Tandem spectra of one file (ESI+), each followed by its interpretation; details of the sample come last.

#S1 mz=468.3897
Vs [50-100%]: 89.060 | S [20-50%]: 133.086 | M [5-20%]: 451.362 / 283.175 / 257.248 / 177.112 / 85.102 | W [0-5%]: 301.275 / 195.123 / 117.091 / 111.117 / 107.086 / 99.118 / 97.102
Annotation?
Ion C24H54NO7+, likely [M+NH4]+ of C24H50O7; structure open. Likely class: Organooxygen compounds. Estimated probability 0.82. tR 11.5 min.
Annotated peaks: m/z 257.248 C16H33O2+ | m/z 117.091 C6H13O2+ | m/z 97.102 C7H13+ | m/z 85.102 C6H13+
Ranked candidates for C24H50O7 [M+NH4]+: Hexaethylene glycol monododecyl ether, CCCCCCCCCCCCOCCOCCOCCOCCOCCOCCO: 38% | CCCCCCCCCCC(C)OCCOCCOCCOCCOCCOCCO (in silico): 5% | not listed: 57%

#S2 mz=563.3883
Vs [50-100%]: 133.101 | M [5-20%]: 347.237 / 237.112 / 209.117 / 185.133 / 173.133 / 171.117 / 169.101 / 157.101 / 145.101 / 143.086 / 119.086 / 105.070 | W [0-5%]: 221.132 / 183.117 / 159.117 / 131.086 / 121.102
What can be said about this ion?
Tentative composition C40H51O2+. Estimated probability 0.65. tR 11.5 min.
Annotated peaks: m/z 221.132 C17H17+ | m/z 185.133 C14H17+ | m/z 183.117 C14H15+ | m/z 173.133 C13H17+ | m/z 171.117 C13H15+ | m/z 169.101 C13H13+ | m/z 159.117 C12H15+ | m/z 157.101 C12H13+ | m/z 143.086 C11H11+ | m/z 131.086 C10H11+ | m/z 119.086 C9H11+ | m/z 105.070 C8H9+

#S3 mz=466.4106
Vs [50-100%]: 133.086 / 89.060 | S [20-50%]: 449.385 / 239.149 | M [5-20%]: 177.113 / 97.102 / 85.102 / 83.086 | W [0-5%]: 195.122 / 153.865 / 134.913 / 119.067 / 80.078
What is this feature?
[M+NH4]+ of C25H52O6; a weak lead is CCCCCCCCCCCCCCCOCCOCCOCCOCCOCCO or something close to it. Likely class: Organooxygen compounds. Estimated probability 0.53. tR 11.5 min.
Annotated peaks: m/z 449.385 C25H53O6+ loss of NH3 | m/z 239.149 C10H23O6+ | m/z 195.122 C8H19O5+ | m/z 97.102 C7H13+ | m/z 85.102 C6H13+ | m/z 83.086 C6H11+
Ranked candidates for C25H52O6 [M+NH4]+: CCCCCCCCCCCCCCCOCCOCCOCCOCCOCCO: 53% | not listed: 47%

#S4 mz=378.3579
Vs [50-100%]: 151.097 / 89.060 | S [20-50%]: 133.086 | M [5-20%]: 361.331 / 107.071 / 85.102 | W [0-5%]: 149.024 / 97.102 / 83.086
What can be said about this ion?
[M+NH4]+ of C21H44O4; a weak lead is 2-[2-(2-pentadecoxyethoxy)ethoxy]ethanol, CCCCCCCCCCCCCCCOCCOCCOCCO or something close to it. Likely class: Organooxygen compounds. Estimated probability 0.66. tR 11.6 min.
Annotated peaks: m/z 151.097 C6H15O4+ | m/z 107.071 C4H11O3+ | m/z 85.102 C6H13+
Ranked candidates for C21H44O4 [M+NH4]+: 2-[2-(2-pentadecoxyethoxy)ethoxy]ethanol, CCCCCCCCCCCCCCCOCCOCCOCCO: 66% | not listed: 34%

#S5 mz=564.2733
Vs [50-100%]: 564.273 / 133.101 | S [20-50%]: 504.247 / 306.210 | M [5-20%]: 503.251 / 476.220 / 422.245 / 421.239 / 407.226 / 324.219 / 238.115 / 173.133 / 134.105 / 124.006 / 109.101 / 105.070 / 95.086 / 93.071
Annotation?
By mass alone: 109.101 C8H13+, 105.070 C8H9+, 95.086 C7H11+, 93.071 C7H9+. No confident formula. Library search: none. tR 11.6 min.

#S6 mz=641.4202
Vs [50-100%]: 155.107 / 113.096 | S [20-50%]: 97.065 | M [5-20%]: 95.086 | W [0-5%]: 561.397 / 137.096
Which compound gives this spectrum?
Tentatively Crassostreaxanthin A acetate, CC(=O)CC1CC(C)C(C)(CC(=O)C(C)=CC=CC(C)=CC=CC=C(C)C=CC=C(C)C#CC2=C(C)CC(OC(C)=O)CC2(C)C)O1 (C42H56O5, [M+H]+). Estimated probability 0.66. tR 11.6 min.
Annotated peaks: m/z 155.107 C9H15O2+ | m/z 113.096 C7H13O+ | m/z 97.065 C6H9O+ | m/z 95.086 C7H11+
Ranked candidates for C42H56O5 [M+H]+: Crassostreaxanthin A acetate, CC(=O)CC1CC(C)C(C)(CC(=O)C(C)=CC=CC(C)=CC=CC=C(C)C=CC=C(C)C#CC2=C(C)CC(OC(C)=O)CC2(C)C)O1: 66% | not listed: 34%

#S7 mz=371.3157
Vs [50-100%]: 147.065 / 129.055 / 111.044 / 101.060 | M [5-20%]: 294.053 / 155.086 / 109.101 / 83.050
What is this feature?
Likely Di(2-ethylhexyl) adipate, CCCCC(CC)COC(=O)CCCCC(=O)OCC(CC)CCCC (C22H42O4, [M+H]+). Likely class: Fatty Acyls. Estimated probability 0.71. tR 11.8 min.
Annotated peaks: m/z 147.065 C6H11O4+ | m/z 129.055 C6H9O3+ | m/z 111.044 C6H7O2+ | m/z 109.101 C8H13+ | m/z 101.060 C5H9O2+ | m/z 83.050 C5H7O+
Ranked candidates for C22H42O4 [M+H]+: Di(2-ethylhexyl) adipate, CCCCC(CC)COC(=O)CCCCC(=O)OCC(CC)CCCC: 71% | bis(2,2,4-trimethylpentyl) hexanedioate, CC(C)CC(C)(C)COC(=O)CCCCC(=O)OCC(C)(C)CC(C)C: 5% | Dioctyl adipate, CCCCCCCCOC(=O)CCCCC(=O)OCCCCCCCC: 4% | not listed: 20%

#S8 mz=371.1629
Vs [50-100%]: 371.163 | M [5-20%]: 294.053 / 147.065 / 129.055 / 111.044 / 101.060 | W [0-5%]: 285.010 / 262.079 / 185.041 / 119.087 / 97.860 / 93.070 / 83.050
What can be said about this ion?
Likely siloxane background ion. This scan alone may not settle the call. Estimated probability 0.93. tR 11.8 min.

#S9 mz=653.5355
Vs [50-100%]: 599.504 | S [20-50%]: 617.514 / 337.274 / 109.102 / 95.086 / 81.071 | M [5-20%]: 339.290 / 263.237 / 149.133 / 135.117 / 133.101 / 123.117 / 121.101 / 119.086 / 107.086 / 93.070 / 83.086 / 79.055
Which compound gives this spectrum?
Tentative composition C39H73O7+. Estimated probability 0.89. tR 11.8 min.
Annotated peaks: m/z 339.290 C21H39O3+ | m/z 149.133 C11H17+ | m/z 135.117 C10H15+ | m/z 123.117 C9H15+ | m/z 119.086 C9H11+ | m/z 109.102 C8H13+ | m/z 107.086 C8H11+ | m/z 95.086 C7H11+ | m/z 93.070 C7H9+ | m/z 83.086 C6H11+ | m/z 81.071 C6H9+ | m/z 79.055 C6H7+

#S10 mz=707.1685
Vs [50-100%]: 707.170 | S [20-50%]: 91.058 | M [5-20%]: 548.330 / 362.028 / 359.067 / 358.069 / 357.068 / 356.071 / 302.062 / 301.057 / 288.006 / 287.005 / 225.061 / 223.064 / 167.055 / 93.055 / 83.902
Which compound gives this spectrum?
By mass alone: 93.055 C3H9O3+. Formula candidates: C30H35N4O12S2+, score 0.09. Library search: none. tR 11.9 min.

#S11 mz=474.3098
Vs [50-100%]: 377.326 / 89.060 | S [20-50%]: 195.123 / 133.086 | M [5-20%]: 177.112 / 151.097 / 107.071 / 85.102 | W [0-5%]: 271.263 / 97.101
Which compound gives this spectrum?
[M+NH4]+ of C21H44O8S; a weak lead is CCCCCCCCCCCCCOCCOCCOCCOCCOS(=O)(=O)O or something close to it. Likely class: Organic sulfuric acids and derivatives. Estimated probability 0.63. tR 11.9 min.
Annotated peaks: m/z 195.123 C8H19O5+ | m/z 177.112 C8H17O4+ | m/z 151.097 C6H15O4+ | m/z 107.071 C4H11O3+ | m/z 89.060 C4H9O2+ | m/z 85.102 C6H13+
Ranked candidates for C21H44O8S [M+NH4]+: CCCCCCCCCCCCCOCCOCCOCCOCCOS(=O)(=O)O: 63% | not listed: 37%

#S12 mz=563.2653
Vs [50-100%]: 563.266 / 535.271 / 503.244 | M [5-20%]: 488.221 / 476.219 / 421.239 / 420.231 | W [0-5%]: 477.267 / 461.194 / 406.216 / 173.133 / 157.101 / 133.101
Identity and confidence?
Tentative composition C34H35N4O4+. tR 11.9 min.

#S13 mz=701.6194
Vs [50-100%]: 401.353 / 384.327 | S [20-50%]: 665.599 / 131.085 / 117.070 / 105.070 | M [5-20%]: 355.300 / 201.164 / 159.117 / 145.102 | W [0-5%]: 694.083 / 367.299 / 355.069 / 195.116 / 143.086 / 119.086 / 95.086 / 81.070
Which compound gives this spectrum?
[M+H]+ of C44H80N2O4; a weak lead is CCCCCCC(O)CCCCCCCCCCC(=O)NCc1cccc(CNC(=O)CCCCCCCCCCC(O)CCCCCC)c1 or something close to it. Likely class: Fatty Acyls. Estimated probability 0.53. tR 12.1 min.
Annotated peaks: m/z 665.599 C44H77N2O2+ loss of 2 H2O | m/z 384.327 C26H42NO+ | m/z 201.164 C15H21+ | m/z 159.117 C12H15+ | m/z 143.086 C11H11+ | m/z 131.085 C10H11+ | m/z 119.086 C9H11+ | m/z 117.070 C9H9+ | m/z 105.070 C8H9+ | m/z 95.086 C7H11+ | m/z 81.070 C6H9+
Ranked candidates for C44H80N2O4 [M+H]+: CCCCCCC(O)CCCCCCCCCCC(=O)NCc1cccc(CNC(=O)CCCCCCCCCCC(O)CCCCCC)c1: 53% | not listed: 47%

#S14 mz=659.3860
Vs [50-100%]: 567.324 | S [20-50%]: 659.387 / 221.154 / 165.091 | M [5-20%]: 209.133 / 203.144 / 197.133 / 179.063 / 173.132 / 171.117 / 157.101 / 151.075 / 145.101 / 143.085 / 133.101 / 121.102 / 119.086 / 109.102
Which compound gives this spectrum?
By mass alone: 171.117 C13H15+, 119.086 C9H11+, 109.102 C8H13+. No confident formula. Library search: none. tR 12.2 min.

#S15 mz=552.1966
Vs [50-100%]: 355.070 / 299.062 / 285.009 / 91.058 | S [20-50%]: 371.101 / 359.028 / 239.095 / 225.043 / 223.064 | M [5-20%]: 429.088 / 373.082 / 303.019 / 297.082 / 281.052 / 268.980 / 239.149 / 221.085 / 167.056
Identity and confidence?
Likely siloxane background ion. Estimated probability 0.95. tR 12.2 min.

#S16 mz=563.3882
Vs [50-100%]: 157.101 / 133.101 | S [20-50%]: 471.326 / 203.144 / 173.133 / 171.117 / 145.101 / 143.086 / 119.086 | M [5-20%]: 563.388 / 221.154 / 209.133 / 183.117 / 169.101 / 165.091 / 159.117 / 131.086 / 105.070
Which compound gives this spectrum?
Ion C40H51O2+, likely [M+H]+ of C40H50O2; structure open. Likely class: Prenol lipids. Estimated probability 0.80. tR 12.2 min.
Annotated peaks: m/z 563.388 C40H51O2+ (precursor) | m/z 221.154 C14H21O2+ | m/z 209.133 C16H17+ | m/z 203.144 C14H19O+ | m/z 183.117 C14H15+ | m/z 173.133 C13H17+ | m/z 171.117 C13H15+ | m/z 169.101 C13H13+ | m/z 165.091 C10H13O2+ | m/z 159.117 C12H15+ | m/z 157.101 C12H13+ | m/z 143.086 C11H11+ | m/z 131.086 C10H11+ | m/z 119.086 C9H11+ | m/z 105.070 C8H9+

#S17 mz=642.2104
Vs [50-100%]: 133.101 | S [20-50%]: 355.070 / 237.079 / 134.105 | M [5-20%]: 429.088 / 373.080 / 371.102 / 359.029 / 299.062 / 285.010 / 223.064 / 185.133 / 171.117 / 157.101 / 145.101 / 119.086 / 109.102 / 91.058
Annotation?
Likely siloxane background ion. This scan alone may not settle the call. Estimated probability 0.93. tR 12.2 min.

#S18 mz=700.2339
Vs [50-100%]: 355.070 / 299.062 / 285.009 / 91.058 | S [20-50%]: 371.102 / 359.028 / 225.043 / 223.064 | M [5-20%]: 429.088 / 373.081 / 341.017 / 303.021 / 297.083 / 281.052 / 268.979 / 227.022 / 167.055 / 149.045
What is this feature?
Likely siloxane background ion. Estimated probability 0.95. tR 12.3 min.

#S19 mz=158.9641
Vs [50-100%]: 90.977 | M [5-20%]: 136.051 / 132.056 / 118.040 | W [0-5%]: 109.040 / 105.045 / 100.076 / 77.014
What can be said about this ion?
No confident formula. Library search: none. tR 12.3 min.

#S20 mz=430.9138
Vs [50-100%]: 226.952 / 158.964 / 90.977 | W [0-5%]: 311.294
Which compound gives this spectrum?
Reads as salt cluster ion (C6H6O12Na7+). Estimated probability 0.84. tR 12.3 min.

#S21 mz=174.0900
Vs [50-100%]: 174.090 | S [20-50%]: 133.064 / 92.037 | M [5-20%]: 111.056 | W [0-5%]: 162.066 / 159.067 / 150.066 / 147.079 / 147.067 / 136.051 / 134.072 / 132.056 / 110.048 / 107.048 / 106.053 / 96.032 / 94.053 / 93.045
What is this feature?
Precursor loses HCN to 147.079. By mass alone: 134.072 C7H8N3+, 132.056 C7H6N3+. No confident formula. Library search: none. tR 12.3 min.

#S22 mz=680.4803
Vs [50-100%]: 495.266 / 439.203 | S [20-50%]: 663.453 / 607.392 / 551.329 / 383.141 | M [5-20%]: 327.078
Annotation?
Composition C42H67NO4P+; not identified further. tR 12.4 min.

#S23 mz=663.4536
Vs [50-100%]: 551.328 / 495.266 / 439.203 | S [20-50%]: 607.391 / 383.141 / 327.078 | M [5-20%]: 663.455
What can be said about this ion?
Composition C42H64O4P+; not identified further. tR 12.4 min.

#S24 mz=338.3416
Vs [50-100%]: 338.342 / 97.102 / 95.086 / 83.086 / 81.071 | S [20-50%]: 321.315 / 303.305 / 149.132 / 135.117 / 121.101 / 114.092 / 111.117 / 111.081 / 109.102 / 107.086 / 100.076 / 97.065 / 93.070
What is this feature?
Ion C22H44NO+, likely [M+H]+ of C22H43NO; structure open. Likely class: Fatty Acyls. Estimated probability 0.98. tR 12.4 min.
Annotated peaks: m/z 338.342 C22H44NO+ (precursor) | m/z 149.132 C11H17+ loss of C11H27NO | m/z 135.117 C10H15+ | m/z 114.092 C6H12NO+ | m/z 111.117 C8H15+ | m/z 111.081 C7H11O+ | m/z 109.102 C8H13+ | m/z 107.086 C8H11+ | m/z 100.076 C5H10NO+ | m/z 97.102 C7H13+ | m/z 97.065 C6H9O+ | m/z 95.086 C7H11+ | m/z 93.070 C7H9+ | m/z 83.086 C6H11+ | m/z 81.071 C6H9+

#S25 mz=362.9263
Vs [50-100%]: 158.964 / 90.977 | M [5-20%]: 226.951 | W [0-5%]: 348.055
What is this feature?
Reads as salt cluster ion (C5H5O10Na6+). Estimated probability 0.94. tR 12.4 min.

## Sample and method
Source given for the study: environmental samples
MS platform: Q Exactive
Preparation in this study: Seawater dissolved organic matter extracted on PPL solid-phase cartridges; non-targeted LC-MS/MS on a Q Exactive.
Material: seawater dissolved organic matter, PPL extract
Extract: PPL solid-phase extraction
Setting: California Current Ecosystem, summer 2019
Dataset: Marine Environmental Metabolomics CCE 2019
